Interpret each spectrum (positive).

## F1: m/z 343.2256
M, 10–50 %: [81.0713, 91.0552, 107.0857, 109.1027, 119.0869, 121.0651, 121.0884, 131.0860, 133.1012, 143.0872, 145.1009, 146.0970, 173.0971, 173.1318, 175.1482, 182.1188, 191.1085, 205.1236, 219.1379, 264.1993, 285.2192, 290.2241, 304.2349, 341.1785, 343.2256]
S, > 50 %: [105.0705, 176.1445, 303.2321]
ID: C20H32NaO3+; most likely C20H32O3 as [M+Na]+. No structure assigned. Confidence 0.85. Retention time: 7.3 min.
Peak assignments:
- 81.0713 = C6H9+
- 91.0552 = C7H7+
- 105.0705 = C8H9+
- 107.0857 = C8H11+
- 109.1027 = C8H13+
- 119.0869 = C9H11+
- 121.0651 = C8H9O+
- 131.0860 = C10H11+
- 133.1012 = C10H13+
- 143.0872 = C11H11+
- 173.0971 = C12H13O+
- 175.1482 = C13H19+
- 191.1085 = C12H15O2+
- 205.1236 = C13H17O2+
- 285.2192 = C18H30NaO+ loss of C2H2O2
- 343.2256 = C20H32NaO3+ (precursor)

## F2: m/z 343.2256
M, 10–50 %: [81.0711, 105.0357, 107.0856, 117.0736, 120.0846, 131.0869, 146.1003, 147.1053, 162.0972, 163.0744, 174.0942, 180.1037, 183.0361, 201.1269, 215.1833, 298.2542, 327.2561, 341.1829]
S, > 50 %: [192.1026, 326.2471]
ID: Tentative composition C20H32NaO3+. A better scan would help confirm this. Much of the strong signal is not assigned to this ion. Retention time: 7.2 min.

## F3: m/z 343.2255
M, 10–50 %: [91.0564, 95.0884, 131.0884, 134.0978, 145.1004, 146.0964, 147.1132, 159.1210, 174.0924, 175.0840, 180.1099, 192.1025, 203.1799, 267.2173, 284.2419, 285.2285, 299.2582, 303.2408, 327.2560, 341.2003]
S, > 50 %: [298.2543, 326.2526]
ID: Tentative composition C20H32NaO3+. A better scan would help confirm this. Much of the strong signal is not assigned to this ion. Retention time: 7.1 min.

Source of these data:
Organism or sample type: Homo sapiens
Mass spectrometer: maXis
Sample: extract: ethanol-water (9:1); material: blood plasma; clinical group: depression; method: C18 reverse phase, positive ESI, Bruker maXis Impact HD
Study: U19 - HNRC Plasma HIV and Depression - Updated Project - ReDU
